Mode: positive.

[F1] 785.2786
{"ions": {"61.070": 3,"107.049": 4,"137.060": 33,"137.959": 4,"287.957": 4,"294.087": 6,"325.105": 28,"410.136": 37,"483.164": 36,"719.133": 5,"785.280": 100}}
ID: Ion C41H46NaO14+, likely [M+Na]+ of C41H46O14; structure open. It comes off at 14.3 min.
Peaks: 785.280 precursor; 483.164 C24H28NaO9+; 410.136 C21H23NaO7+•; 294.087 C16H15NaO4+•; 137.060 C8H9O2+; 107.049 C7H7O+

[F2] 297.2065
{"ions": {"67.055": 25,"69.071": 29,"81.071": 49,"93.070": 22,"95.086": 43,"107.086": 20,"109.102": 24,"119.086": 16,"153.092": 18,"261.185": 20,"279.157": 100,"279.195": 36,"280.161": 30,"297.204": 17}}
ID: Best ion formula, uncertain: C17H29O4+. The call may need more than this one scan. It comes off at 14.3 min.
Peaks: 153.092 C9H13O2+; 119.086 C9H11+; 109.102 C8H13+; 107.086 C8H11+; 95.086 C7H11+; 93.070 C7H9+; 81.071 C6H9+; 69.071 C5H9+; 67.055 C5H7+

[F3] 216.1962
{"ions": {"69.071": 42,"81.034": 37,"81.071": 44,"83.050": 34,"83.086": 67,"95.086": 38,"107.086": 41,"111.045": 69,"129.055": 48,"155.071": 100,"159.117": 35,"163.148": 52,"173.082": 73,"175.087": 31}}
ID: Ion C12H26NO2+, likely [M+NH4]+ of C12H22O2; structure open. It comes off at 14.3 min.
Peaks: 163.148 C12H19+; 107.086 C8H11+; 95.086 C7H11+; 83.086 C6H11+; 83.050 C5H7O+; 81.071 C6H9+; 81.034 C5H5O+; 69.071 C5H9+

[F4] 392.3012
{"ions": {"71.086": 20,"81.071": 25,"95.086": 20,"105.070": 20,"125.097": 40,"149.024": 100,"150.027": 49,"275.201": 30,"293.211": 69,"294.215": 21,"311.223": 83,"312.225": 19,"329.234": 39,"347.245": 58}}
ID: Best ion formula, uncertain: C20H42NO6+. It comes off at 14.4 min.
Peaks: 347.245 C18H35O6+; 329.234 C18H33O5+; 311.223 C18H31O4+; 125.097 C8H13O+; 105.070 C8H9+; 95.086 C7H11+; 81.071 C6H9+; 71.086 C5H11+

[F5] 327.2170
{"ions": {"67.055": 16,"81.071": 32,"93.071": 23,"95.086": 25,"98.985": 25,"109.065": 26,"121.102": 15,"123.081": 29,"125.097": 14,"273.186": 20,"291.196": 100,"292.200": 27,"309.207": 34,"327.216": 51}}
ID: Losses from the precursor: H2O to 309.207, 2 H2O to 291.196, 3 H2O to 273.186. Small ions: 125.097 C8H13O+, 123.081 C8H11O+, 121.102 C9H13+, 109.065 C7H9O+, 95.086 C7H11+, 93.071 C7H9+, 81.071 C6H9+. It comes off at 14.4 min.

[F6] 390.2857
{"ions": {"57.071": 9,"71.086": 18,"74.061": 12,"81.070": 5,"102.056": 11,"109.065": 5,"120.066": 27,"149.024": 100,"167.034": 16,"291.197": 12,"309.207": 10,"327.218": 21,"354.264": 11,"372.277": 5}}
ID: Ion C20H40NO6+, likely [M+H]+ of C20H39NO6; structure open. This scan alone may not settle the call. It comes off at 14.4 min.
Peaks: 372.277 C20H38NO5+; 327.218 C18H31O5+; 291.197 C18H27O3+; 167.034 C8H7O4+; 149.024 C8H5O3+; 120.066 C4H10NO3+; 109.065 C7H9O+; 102.056 C4H8NO2+; 81.070 C6H9+; 74.061 C3H8NO+; 71.086 C5H11+; 57.071 C4H9+

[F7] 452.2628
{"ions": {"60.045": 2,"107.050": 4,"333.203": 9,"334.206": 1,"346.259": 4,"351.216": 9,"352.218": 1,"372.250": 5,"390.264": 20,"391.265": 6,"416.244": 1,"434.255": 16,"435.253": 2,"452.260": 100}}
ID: Losses from the precursor: H2O to 434.255. Small ions: 107.050 C7H7O+. It comes off at 14.4 min.

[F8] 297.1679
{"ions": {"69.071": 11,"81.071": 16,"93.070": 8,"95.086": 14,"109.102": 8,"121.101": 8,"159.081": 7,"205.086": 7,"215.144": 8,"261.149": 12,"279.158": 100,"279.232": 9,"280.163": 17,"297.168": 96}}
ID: Ion C14H26NaO5+, likely [M+Na]+ of C14H26O5; structure open. This scan alone may not settle the call. It comes off at 14.4 min.
Peaks: 297.168 precursor; 279.158 C14H24NaO4+; 159.081 C11H11O+; 121.101 C9H13+; 109.102 C8H13+; 95.086 C7H11+; 93.070 C7H9+; 81.071 C6H9+; 69.071 C5H9+

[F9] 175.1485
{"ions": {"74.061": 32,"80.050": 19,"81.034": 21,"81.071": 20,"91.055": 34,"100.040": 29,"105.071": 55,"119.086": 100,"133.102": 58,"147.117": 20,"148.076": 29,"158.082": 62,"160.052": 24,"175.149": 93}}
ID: Ion formula C13H19+; adduct and structure open. It comes off at 14.4 min.

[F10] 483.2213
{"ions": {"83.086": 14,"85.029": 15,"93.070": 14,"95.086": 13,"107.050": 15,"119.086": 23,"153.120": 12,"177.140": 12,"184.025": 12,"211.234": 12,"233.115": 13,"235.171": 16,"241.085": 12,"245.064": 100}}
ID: Small ions: 119.086 C9H11+, 107.050 C7H7O+, 95.086 C7H11+, 93.070 C7H9+, 85.029 C4H5O2+. It comes off at 14.4 min.

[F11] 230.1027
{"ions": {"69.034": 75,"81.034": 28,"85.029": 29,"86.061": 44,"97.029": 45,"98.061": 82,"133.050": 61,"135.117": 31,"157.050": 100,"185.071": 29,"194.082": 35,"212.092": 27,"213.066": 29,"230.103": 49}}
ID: [M+H-H2O]+ of C10H17NO6; probably Linamarin, CC(C)(C#N)OC1OC(CO)C(O)C(O)C1O or a near isomer. It comes off at 14.4 min.
Peaks: 230.103 precursor; 194.082 C10H12NO3+; 157.050 C7H9O4+; 133.050 C5H9O4+; 98.061 C5H8NO+; 97.029 C5H5O2+; 86.061 C4H8NO+; 85.029 C4H5O2+; 81.034 C5H5O+; 69.034 C4H5O+
Possible structures for C10H17NO6 [M+H-H2O]+ (probability): Linamarin, CC(C)(C#N)OC1OC(CO)C(O)C(O)C1O 77%; other 23%

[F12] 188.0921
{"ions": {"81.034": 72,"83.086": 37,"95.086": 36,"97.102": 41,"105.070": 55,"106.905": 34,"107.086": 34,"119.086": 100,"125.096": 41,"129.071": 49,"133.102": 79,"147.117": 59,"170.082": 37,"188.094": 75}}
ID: Ion formula C8H14NO4+; adduct and structure open. It comes off at 14.4 min.

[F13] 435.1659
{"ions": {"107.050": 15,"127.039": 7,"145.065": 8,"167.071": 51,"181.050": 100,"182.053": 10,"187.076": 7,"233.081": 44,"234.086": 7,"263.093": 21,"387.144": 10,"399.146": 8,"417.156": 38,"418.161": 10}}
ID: [M+H]+ of C22H26O9; a weak lead is Ciwujiatone, COc1cc(C(=O)C2COC(c3cc(OC)c(O)c(OC)c3)C2CO)cc(OC)c1O or something close to it. Likely class: Furanoid lignans. It comes off at 14.4 min.
Peaks: 417.156 C22H25O8+; 399.146 C22H23O7+; 263.093 C14H15O5+; 233.081 C13H13O4+; 187.076 C12H11O2+; 181.050 C9H9O4+; 167.071 C9H11O3+; 145.065 C10H9O+; 127.039 C6H7O3+; 107.050 C7H7O+
Possible structures for C22H26O9 [M+H]+ (probability): Ciwujiatone, COc1cc(C(=O)C2COC(c3cc(OC)c(O)c(OC)c3)C2CO)cc(OC)c1O 26%; COc1cc(C2OCC3C2COC3(O)c2cc(OC)c(O)c(OC)c2)cc(OC)c1O (in silico) 3%; other 71%

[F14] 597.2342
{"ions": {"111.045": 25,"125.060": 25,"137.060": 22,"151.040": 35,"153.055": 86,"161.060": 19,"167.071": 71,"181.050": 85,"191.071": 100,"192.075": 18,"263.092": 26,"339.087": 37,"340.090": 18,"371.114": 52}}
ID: Ion C32H37O11+, likely [M+H]+ of C32H36O11; structure open. It comes off at 14.4 min.
Peaks: 371.114 C20H19O7+; 339.087 C19H15O6+; 263.092 C14H15O5+; 191.071 C11H11O3+; 181.050 C9H9O4+; 167.071 C9H11O3+; 161.060 C10H9O2+; 153.055 C8H9O3+; 151.040 C8H7O3+; 137.060 C8H9O2+; 125.060 C7H9O2+; 111.045 C6H7O2+

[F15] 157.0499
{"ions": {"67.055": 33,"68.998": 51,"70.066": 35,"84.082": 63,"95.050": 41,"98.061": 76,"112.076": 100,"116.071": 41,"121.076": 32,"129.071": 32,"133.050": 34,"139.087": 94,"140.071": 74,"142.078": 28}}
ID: Small ions: 95.050 C6H7O+, 67.055 C5H7+. It comes off at 14.4 min.

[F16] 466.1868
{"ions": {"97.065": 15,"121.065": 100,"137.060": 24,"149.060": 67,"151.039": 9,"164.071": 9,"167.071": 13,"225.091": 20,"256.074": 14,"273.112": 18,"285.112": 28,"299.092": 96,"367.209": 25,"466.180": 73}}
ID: Formula candidates: C18H32N3O9S+ 0.11. Small ions: 151.039 C8H7O3+, 121.065 C8H9O+, 97.065 C6H9O+. It comes off at 14.4 min.

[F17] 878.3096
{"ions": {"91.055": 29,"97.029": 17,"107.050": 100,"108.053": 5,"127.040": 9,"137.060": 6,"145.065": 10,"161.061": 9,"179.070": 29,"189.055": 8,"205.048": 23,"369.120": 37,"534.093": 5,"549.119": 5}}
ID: Small ions: 145.065 C10H9O+, 127.040 C6H7O3+, 107.050 C7H7O+, 97.029 C5H5O2+, 91.055 C7H7+. Possible markers: 91.055 (benzyl or tropylium). It comes off at 14.5 min.

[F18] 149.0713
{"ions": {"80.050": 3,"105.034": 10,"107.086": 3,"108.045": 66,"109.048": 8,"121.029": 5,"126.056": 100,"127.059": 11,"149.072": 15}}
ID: Best ion formula, uncertain: C8H9N2O+. Some main peaks are unassigned, so the spectrum may be mixed. It comes off at 14.5 min.

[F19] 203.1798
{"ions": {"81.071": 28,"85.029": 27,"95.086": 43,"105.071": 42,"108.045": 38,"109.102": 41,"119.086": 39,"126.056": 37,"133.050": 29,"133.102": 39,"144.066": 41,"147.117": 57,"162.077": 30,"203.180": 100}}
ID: Ion formula C15H23+; adduct and structure open. It comes off at 14.5 min.

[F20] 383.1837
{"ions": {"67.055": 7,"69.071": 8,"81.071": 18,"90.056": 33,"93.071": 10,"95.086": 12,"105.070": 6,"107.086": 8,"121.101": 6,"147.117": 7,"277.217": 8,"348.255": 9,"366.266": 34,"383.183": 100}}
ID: Small ions: 121.101 C9H13+, 107.086 C8H11+, 105.070 C8H9+, 95.086 C7H11+, 93.071 C7H9+, 90.056 C3H8NO2+, 81.071 C6H9+, 67.055 C5H7+. It comes off at 14.5 min.

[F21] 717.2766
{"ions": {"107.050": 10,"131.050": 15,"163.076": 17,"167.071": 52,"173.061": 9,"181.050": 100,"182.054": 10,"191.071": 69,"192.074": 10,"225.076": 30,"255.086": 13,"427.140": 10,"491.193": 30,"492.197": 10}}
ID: Best ion formula, uncertain: C36H45O15+. It comes off at 14.5 min.
Peaks: 491.193 C25H31O10+; 427.140 C23H23O8+; 225.076 C11H13O5+; 191.071 C11H11O3+; 181.050 C9H9O4+; 173.061 C11H9O2+; 167.071 C9H11O3+; 163.076 C10H11O2+; 131.050 C9H7O+; 107.050 C7H7O+

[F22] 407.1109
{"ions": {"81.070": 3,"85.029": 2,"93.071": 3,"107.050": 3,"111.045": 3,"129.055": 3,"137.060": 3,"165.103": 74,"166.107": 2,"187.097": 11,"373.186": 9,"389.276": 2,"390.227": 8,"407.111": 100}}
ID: Best ion formula, uncertain: C18H24KO8+. This ion alone may not settle the call. It comes off at 14.5 min.

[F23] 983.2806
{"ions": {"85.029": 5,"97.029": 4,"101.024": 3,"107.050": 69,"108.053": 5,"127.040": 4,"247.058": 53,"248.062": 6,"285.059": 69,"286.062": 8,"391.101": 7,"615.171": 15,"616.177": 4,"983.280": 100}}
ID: Small ions: 127.040 C6H7O3+, 107.050 C7H7O+, 97.029 C5H5O2+, 85.029 C4H5O2+. It comes off at 14.5 min.

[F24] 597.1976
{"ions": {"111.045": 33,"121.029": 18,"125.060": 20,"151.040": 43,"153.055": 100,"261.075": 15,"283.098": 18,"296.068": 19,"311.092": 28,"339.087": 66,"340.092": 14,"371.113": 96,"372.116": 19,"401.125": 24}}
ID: Best ion formula, uncertain: C31H33O12+. It comes off at 14.5 min.
Peaks: 401.125 C21H21O8+; 371.113 C20H19O7+; 311.092 C18H15O5+; 283.098 C17H15O4+; 153.055 C8H9O3+; 151.040 C8H7O3+; 125.060 C7H9O2+; 121.029 C7H5O2+; 111.045 C6H7O2+

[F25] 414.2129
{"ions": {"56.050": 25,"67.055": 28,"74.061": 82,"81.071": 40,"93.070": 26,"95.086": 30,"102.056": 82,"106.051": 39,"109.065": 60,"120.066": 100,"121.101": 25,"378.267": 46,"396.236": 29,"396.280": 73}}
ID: Best ion formula, uncertain: C20H32NO8+. The call may need more than this one scan. It comes off at 14.5 min.
Peaks: 121.101 C9H13+; 109.065 C7H9O+; 95.086 C7H11+; 93.070 C7H9+; 81.071 C6H9+; 67.055 C5H7+

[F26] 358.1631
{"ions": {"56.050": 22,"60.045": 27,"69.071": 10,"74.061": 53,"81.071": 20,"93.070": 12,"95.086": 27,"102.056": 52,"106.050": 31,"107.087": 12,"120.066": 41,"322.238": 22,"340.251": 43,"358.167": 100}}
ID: Small ions: 120.066 C4H10NO3+, 107.087 C8H11+, 106.050 C3H8NO3+, 102.056 C4H8NO2+, 95.086 C7H11+, 93.070 C7H9+, 81.071 C6H9+, 69.071 C5H9+, 60.045 C2H6NO+. It comes off at 14.5 min.

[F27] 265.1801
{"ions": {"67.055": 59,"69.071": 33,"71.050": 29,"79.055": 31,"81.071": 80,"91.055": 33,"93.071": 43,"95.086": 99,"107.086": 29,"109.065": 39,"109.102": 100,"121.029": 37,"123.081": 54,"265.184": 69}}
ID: Formula candidates: C16H25O3+ 0.77. Assuming C16H25O3+: assigned ions: 123.081 C8H11O+, 121.029 C7H5O2+, 109.102 C8H13+, 109.065 C7H9O+, 107.086 C8H11+, 95.086 C7H11+, 93.071 C7H9+, 91.055 C7H7+, 81.071 C6H9+, 79.055 C6H7+, 71.050 C4H7O+, 69.071 C5H9+, 67.055 C5H7+. It comes off at 14.5 min.

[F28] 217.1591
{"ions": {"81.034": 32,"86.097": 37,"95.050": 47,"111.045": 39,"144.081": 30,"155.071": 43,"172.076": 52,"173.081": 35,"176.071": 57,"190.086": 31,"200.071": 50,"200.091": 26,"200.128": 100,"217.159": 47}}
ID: Small ions: 95.050 C6H7O+, 81.034 C5H5O+. It comes off at 14.5 min.

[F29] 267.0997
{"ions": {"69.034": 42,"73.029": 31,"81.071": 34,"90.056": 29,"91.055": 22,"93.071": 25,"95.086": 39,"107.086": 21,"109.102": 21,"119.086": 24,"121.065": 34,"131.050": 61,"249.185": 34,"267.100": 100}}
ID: Tentatively the lipid FA 12:2;O2 (C12H20O4, [M+K]+). This ion alone may not settle the call. It comes off at 14.5 min.
Peaks: 267.100 precursor; 131.050 C9H7O+; 121.065 C8H9O+; 119.086 C9H11+; 109.102 C8H13+; 107.086 C8H11+; 95.086 C7H11+; 93.071 C7H9+; 91.055 C7H7+; 81.071 C6H9+; 73.029 C3H5O2+; 69.034 C4H5O+

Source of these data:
Species: Cyrtopodium glutiniferum
Instrument: Q Exactive Plus
Preparation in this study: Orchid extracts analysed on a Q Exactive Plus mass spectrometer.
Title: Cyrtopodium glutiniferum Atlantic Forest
